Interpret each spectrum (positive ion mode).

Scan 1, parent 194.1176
58.0656 171 C3H8N+
89.0599 18
107.0493 25 C7H7O+ (loss of C4H9NO)
135.0441 556 C8H7O2+ (loss of C3H9N)
136.0478 18
194.1178 999 precursor
Annotation?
[M]+ of C11H16NO2; best candidate, uncertain: (4-carboxyphenyl)methyl-trimethylazanium, C[N+](C)(C)Cc1ccc(C(=O)O)cc1. Confidence 0.58. tR 220 s.
Structure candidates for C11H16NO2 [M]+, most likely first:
  (4-carboxyphenyl)methyl-trimethylazanium, C[N+](C)(C)Cc1ccc(C(=O)O)cc1 0.58
  (3-carboxyphenyl)methyl-trimethylazanium, C[N+](C)(C)Cc1cccc(C(=O)O)c1 0.06
  none of these 0.36

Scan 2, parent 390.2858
57.0704 68 C4H9+
71.0859 103 C5H11+
81.0703 30
86.0605 211
104.0707 999
131.0854 35
149.0236 779 C8H5O3+
167.0343 49 C8H7O4+
204.1600 114 C10H22NO3+
293.9907 34
390.2866 159 precursor
Annotation?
Tentative composition C20H40NO6+. A better scan would help confirm this. Confidence 0.67. tR 219 s.

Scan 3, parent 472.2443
124.0755 49 C7H10NO+
168.0658 48 C8H10NO3+
180.1021 999 C10H14NO2+
181.1054 46
303.1697 177 C17H23N2O3+
347.1604 235 C18H23N2O5+
Best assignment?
Tentative composition C25H34N3O6+. This ion alone may not settle the call. Confidence 0.82. tR 225 s.

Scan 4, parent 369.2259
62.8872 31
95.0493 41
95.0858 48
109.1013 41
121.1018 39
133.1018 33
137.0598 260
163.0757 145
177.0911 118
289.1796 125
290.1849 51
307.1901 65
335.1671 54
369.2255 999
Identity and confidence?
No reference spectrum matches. Candidate ion formulas, none certain: C20H33O6+ 0.23. Fragments with one fitting formula: 133.1018 C10H13+, 121.1018 C9H13+, 109.1013 C8H13+, 95.0858 C7H11+, 95.0493 C6H7O+. tR 233 s.

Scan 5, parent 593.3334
271.1443 33
285.1593 68 C17H21N2O2+
343.1657 417 C19H23N2O4+
344.1733 999 C19H24N2O4+•
345.1768 98
468.2496 98 C26H34N3O5+
469.2568 65
593.3340 182 precursor
What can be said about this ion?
Likely formula C33H44N4O6 ([M+H]+, ion C33H45N4O6+). Likely class: Tetrapyrroles and derivatives. Confidence 0.74. tR 228 s.
Structure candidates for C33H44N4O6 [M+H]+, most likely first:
  CCC1=C(C)C(Cc2[nH]c(C=C3N=C(CC4NC(=O)C(C)C4CC)C(C)=C3CCC(=O)O)c(CCC(=O)O)c2C)NC1=O (in silico) 0.16
  none of these 0.84

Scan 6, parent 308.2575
59.0498 77 C3H7O+
60.0449 92
69.0702 101 C5H9+
81.0701 77 C6H9+
82.0655 215
93.0701 223 C7H9+
94.0651 76
107.0857 232 C8H11+
145.1012 95 C11H13+
163.0766 77
263.0816 448
290.2122 95
290.2480 120 C19H32NO+ (loss of H2O)
308.2585 999 precursor
Best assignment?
The ion is C19H34NO2+. A better scan would help confirm this. Confidence 0.90. tR 233 s.

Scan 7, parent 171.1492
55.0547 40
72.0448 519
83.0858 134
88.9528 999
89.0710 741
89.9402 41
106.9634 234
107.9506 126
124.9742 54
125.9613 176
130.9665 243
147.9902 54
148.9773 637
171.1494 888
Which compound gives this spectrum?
Likely formula C9H18N2O ([M+H]+, ion C9H19N2O+). Much of the strong signal is not assigned to this ion. tR 225 s.

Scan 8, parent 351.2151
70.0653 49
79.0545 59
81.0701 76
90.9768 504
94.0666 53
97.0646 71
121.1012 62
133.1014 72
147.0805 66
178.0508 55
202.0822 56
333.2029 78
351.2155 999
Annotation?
Tentative composition C20H31O5+. A better scan would help confirm this. tR 234 s.

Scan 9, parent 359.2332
81.0702 106 C6H9+
84.0811 228 C5H10N+
105.0707 53 C8H9+
109.1014 77 C8H13+
121.1013 88 C9H13+
123.1175 75 C9H15+
127.9152 53
127.9265 58
130.0866 68 C6H12NO2+
188.1433 244 C13H18N+
249.1873 60
295.0875 63
334.0002 56
359.2332 999 precursor
Identity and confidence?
Tentative composition C21H31N2O3+. Confidence 0.54. tR 218 s.

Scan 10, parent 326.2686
69.0703 167 C5H9+
81.0701 161 C6H9+
82.0654 640 C5H8N+
83.0858 142 C6H11+
91.0545 152 C7H7+
93.0700 206 C7H9+
94.0654 171 C6H8N+
95.0858 141 C7H11+
97.1014 200 C7H13+
110.0600 142 C6H8NO+
112.0759 171 C6H10NO+
290.2483 146 C19H32NO+ (loss of 2 H2O)
308.2580 999 C19H34NO2+ (loss of H2O)
326.2689 134 precursor
What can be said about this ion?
A weak lead: SPB 19:3;O3, C19H35NO3, [M+H]+. Confidence 0.74. tR 232 s.

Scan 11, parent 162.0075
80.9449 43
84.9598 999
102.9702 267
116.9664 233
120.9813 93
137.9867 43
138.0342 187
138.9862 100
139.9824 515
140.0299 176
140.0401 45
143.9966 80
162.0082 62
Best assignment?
Reads as inorganic or metal-containing ion. Confidence 0.80. tR 227 s.

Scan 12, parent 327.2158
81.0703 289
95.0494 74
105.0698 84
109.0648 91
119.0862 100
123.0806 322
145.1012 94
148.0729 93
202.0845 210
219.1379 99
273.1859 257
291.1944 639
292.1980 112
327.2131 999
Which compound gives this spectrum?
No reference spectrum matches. No confident formula. Precursor loses 2 H2O to 291.1944. Fragments with one fitting formula: 145.1012 C11H13+, 123.0806 C8H11O+, 119.0862 C9H11+, 105.0698 C8H9+, 95.0494 C6H7O+, 81.0703 C6H9+. tR 220 s.

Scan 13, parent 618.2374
76.9201 60
86.0968 58 C5H12N+
104.9608 50
115.1213 50
136.0656 54
136.0759 56 C8H10NO+
148.0041 999 C2H7NNaO3S+
202.0841 122 C10H13NNaO2+
395.2563 378
464.9477 62
484.2509 126
502.2635 232
520.2684 200
567.6854 60
Which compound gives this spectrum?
Tentatively 3-Sulfocholyltaurine, CC(CCC(=O)NCCS(=O)(=O)O)C1CCC2C3C(O)CC4CC(OS(=O)(=O)O)CCC4(C)C3CC(O)C12C or a related isomer (C26H45NO10S2, [M+Na]+). Likely class: Steroids and steroid derivatives. Confidence 0.51. tR 229 s.
Structure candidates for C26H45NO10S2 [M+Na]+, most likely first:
  3-Sulfocholyltaurine, CC(CCC(=O)NCCS(=O)(=O)O)C1CCC2C3C(O)CC4CC(OS(=O)(=O)O)CCC4(C)C3CC(O)C12C 0.13
  CC(CCC(=O)NCCS(=O)(=O)O)C1CCC2C3C(OS(=O)(=O)O)CC4CC(O)CCC4(C)C3CC(O)C12C 0.09
  CC(CCC(=O)NCCS(=O)(=O)O)C1CCC2C3C(OS(=O)(=O)O)C(O)C4CC(O)CCC4(C)C3CCC12C 0.07
  none of these 0.71

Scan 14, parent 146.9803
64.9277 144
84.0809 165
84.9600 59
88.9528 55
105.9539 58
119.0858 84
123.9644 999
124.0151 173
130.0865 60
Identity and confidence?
Reads as inorganic or metal-containing ion. A better scan would help confirm this. Confidence 0.78. tR 221 s.

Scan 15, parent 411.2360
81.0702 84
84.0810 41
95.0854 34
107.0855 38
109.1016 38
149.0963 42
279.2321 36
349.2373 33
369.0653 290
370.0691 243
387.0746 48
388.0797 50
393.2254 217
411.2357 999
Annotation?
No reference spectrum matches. No confident formula. Precursor loses H2O to 393.2254. Fragments with one fitting formula: 149.0963 C10H13O+, 109.1016 C8H13+, 107.0855 C8H11+, 95.0854 C7H11+, 84.0810 C5H10N+, 81.0702 C6H9+. tR 229 s.

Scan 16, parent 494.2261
147.0658 53 C6H11O4+
184.0737 98 C10H11NNaO+
202.0840 999 C10H13NNaO2+
325.1532 105 C17H22N2NaO3+
369.1451 98
494.2249 624 precursor
Which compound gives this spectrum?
Tentative composition C25H33N3NaO6+. This ion alone may not settle the call. Confidence 0.88. tR 226 s.

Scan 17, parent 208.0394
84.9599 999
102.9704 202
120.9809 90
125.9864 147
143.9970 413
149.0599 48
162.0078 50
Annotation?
Likely calcium adduct ion: CaC7H10N3O2+. Confidence 0.80. tR 237 s.

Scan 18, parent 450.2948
69.0704 36 C5H9+
89.0597 57
93.0698 34 C7H9+
110.0715 629 C5H8N3+
112.0870 66 C5H10N3+
133.0863 38
136.0618 130
140.0685 70
156.0769 220 C6H10N3O2+
197.0457 30
369.0659 312
404.2910 188 C23H38N3O3+ (loss of CH2O2)
437.9657 34
450.2964 999 precursor
Best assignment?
Likely formula C24H39N3O5 ([M+H]+, ion C24H40N3O5+). Likely class: Carboxylic acids and derivatives. A better scan would help confirm this. Confidence 0.71. tR 230 s.

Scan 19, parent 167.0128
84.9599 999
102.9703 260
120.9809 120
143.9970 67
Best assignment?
Reads as inorganic or metal-containing ion. Confidence 0.80. tR 223 s.

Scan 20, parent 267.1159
72.0447 148 C3H6NO+
91.0544 444 C7H7+
114.0369 86 C5H8NS+
120.0479 105 C4H10NOS+
120.0811 279 C8H10N+
121.1010 75 C9H13+
131.0642 110 C5H11N2S+
132.0480 122 C5H10NOS+
148.0757 121 C9H10NO+
149.0742 543 C5H13N2OS+
190.0865 999 C11H12NO2+ (loss of C2H7NS)
196.0790 70 C10H14NOS+ (loss of C3H5NO)
232.9269 67
267.1179 418 precursor
Which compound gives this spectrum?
[M+H]+ of C13H18N2O2S; best candidate, uncertain: 3-[(2-phenylacetyl)amino]-N-(2-sulfanylethyl)propanamide, O=C(CCNC(=O)Cc1ccccc1)NCCS. Confidence 0.65. tR 232 s.
Structure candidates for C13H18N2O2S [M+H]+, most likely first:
  3-[(2-phenylacetyl)amino]-N-(2-sulfanylethyl)propanamide, O=C(CCNC(=O)Cc1ccccc1)NCCS 0.65
  none of these 0.35

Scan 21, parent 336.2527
79.0546 33 C6H7+
81.0706 27 C6H9+
85.0287 353 C4H5O2+
93.0699 32 C7H9+
99.0919 27
105.0700 28 C8H9+
107.0858 43 C8H11+
121.1018 29 C9H13+
135.0813 33 C9H11O+
147.1171 137 C11H15+
152.9317 31
290.0609 32
336.2533 999 precursor
What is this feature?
Tentative composition C20H34NO3+. Confidence 0.70. tR 237 s.

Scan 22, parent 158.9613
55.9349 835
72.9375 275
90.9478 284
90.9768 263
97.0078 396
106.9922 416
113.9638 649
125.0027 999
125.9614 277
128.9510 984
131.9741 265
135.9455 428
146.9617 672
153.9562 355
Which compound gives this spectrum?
Reads as inorganic or metal-containing ion. Confidence 0.80. tR 218 s.

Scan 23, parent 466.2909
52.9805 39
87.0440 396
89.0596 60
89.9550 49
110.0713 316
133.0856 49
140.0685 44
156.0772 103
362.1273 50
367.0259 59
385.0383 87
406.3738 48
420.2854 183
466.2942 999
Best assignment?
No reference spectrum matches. Candidate ion formulas, none certain: C24H40N3O6+ 0.76. The first would be C24H39N3O6 as [M+H]+. Assuming C24H40N3O6+: main product ions: 420.2854 C23H38N3O4+, 156.0772 C6H10N3O2+, 110.0713 C5H8N3+, 87.0440 C4H7O2+. Precursor loses CH2O2 to 420.2854. tR 230 s.

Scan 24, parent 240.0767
89.0598 135
105.0703 39
133.0862 39
212.0819 600 C12H10N3O+ (loss of CO)
240.0768 999 precursor
Annotation?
Likely formula C13H9N3O2 ([M+H]+, ion C13H10N3O2+). Confidence 0.81. tR 232 s.

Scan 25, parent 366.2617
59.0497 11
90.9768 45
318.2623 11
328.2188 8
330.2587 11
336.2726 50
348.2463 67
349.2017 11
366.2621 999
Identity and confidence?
Tentative composition C19H37NNaO4+. A better scan would help confirm this. tR 231 s.

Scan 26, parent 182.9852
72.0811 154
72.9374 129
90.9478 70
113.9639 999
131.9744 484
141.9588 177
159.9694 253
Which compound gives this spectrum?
Reads as inorganic or metal-containing ion. Confidence 0.80. tR 217 s.

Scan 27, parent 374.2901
67.0547 68 C5H7+
81.0701 88 C6H9+
88.0758 999 C4H10NO+
90.9772 67
93.0699 92 C7H9+
95.0855 105 C7H11+
109.1015 192 C8H13+
121.1014 71 C9H13+
133.1017 76 C10H13+
156.0773 110
219.1742 190
260.1855 251 C13H26NO4+
333.0630 464
374.2915 76 precursor
What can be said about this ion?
Likely formula C20H39NO5 ([M+H]+, ion C20H40NO5+). A better scan would help confirm this. Confidence 0.79. tR 236 s.

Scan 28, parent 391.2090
57.0705 97 C4H9+
71.0860 134 C5H11+
104.0708 90
149.0235 999 C8H5O3+
167.0342 101 C8H7O4+
373.2002 69 C20H30NaO5+ (loss of H2O)
391.2101 777 precursor
Which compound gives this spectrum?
Likely formula C20H32O6 ([M+Na]+, ion C20H32NaO6+). A better scan would help confirm this. Confidence 0.91. tR 226 s.

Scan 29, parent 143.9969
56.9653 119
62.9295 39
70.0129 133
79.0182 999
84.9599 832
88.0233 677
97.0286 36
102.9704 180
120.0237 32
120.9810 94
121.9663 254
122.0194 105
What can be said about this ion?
Reads as inorganic or metal-containing ion. A better scan would help confirm this. Confidence 0.78. tR 225 s.
